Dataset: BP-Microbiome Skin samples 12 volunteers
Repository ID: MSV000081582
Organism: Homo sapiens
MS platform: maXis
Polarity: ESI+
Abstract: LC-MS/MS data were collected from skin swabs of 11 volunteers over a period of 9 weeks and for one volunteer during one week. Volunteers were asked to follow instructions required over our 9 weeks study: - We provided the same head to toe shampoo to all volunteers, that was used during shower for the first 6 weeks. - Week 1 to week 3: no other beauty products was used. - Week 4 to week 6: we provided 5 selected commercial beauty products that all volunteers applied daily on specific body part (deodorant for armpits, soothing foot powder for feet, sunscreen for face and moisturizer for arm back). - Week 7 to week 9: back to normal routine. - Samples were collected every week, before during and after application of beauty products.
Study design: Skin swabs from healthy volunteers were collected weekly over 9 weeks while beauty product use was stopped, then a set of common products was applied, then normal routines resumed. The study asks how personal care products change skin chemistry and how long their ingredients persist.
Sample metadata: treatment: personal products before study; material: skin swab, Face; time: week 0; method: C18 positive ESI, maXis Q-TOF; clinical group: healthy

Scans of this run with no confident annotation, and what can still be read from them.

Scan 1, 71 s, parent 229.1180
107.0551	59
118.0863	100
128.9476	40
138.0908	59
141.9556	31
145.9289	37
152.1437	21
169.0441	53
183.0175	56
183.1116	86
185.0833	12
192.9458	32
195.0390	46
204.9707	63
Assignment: Precursor loses CH2O2 to 183.1116. By mass alone: 118.0863 C5H12NO2+.

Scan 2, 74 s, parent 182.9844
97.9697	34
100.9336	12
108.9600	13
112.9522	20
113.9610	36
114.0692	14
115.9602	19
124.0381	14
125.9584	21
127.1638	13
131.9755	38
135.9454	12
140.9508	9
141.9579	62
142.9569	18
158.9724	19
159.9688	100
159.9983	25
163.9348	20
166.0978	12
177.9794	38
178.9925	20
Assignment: Likely inorganic or metal-containing ion. (p = 0.80)

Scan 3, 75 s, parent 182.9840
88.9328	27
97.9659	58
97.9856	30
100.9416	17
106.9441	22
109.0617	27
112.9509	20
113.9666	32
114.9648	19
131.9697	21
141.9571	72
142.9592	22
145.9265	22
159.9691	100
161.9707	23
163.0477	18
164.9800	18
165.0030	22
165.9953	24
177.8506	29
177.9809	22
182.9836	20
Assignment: Likely inorganic or metal-containing ion. This scan alone may not settle the call. (p = 0.78)

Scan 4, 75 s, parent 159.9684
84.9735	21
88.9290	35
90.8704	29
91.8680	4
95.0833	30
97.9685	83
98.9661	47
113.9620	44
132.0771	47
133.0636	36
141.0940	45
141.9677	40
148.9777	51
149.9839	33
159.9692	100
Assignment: Precursor loses CH2O2 to 113.9620. Tentative composition C4H2NO4S+. This scan alone may not settle the call. Some main peaks are unassigned, so the spectrum may be mixed.

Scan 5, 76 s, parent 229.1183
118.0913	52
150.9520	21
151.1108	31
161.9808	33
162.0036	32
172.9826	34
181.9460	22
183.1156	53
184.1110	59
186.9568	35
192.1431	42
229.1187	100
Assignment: Ion formula C10H17N2O4+; adduct and structure open. This scan alone may not settle the call.

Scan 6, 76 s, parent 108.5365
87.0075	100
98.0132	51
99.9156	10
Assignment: Likely inorganic or metal-containing ion. This scan alone may not settle the call. (p = 0.76)

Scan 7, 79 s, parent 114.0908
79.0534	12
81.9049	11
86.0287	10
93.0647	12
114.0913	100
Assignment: Precursor loses H2O + NH3 to 79.0534. Tentative composition C6H12NO+.

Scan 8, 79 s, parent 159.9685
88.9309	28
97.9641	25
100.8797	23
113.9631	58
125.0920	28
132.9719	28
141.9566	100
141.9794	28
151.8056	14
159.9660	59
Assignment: Precursor loses H2O to 141.9566, CH2O2 to 113.9631.

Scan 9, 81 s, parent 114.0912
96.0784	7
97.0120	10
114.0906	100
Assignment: Ion formula C6H12NO+; adduct and structure open. This scan alone may not settle the call.

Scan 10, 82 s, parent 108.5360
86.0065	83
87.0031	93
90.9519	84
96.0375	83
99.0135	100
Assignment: Likely inorganic or metal-containing ion. This scan alone may not settle the call. (p = 0.78)

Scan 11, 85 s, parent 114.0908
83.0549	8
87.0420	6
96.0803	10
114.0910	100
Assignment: Precursor loses H2O to 96.0803. C6H12NO+; most likely C6H11NO as [M+H]+. No structure assigned.

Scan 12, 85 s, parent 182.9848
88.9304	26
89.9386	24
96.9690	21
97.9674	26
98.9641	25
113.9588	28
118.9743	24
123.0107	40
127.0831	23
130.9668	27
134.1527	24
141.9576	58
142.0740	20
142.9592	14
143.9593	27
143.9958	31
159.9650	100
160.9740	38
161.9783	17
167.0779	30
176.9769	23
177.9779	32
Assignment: Likely inorganic or metal-containing ion. This scan alone may not settle the call. (p = 0.78)

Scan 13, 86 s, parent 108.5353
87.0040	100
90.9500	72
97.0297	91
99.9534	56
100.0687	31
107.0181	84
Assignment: Likely inorganic or metal-containing ion. This scan alone may not settle the call. (p = 0.78)

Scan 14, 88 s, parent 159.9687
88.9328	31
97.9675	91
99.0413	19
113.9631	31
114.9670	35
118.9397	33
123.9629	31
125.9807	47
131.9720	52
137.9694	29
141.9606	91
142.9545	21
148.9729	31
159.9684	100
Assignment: Likely inorganic or metal-containing ion. (p = 0.80)

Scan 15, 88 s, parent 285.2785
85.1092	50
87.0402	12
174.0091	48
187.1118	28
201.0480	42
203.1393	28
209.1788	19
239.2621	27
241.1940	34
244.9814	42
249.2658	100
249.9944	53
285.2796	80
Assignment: Tentative composition C18H37O2+. This scan alone may not settle the call. Some main peaks are unassigned, so the spectrum may be mixed.
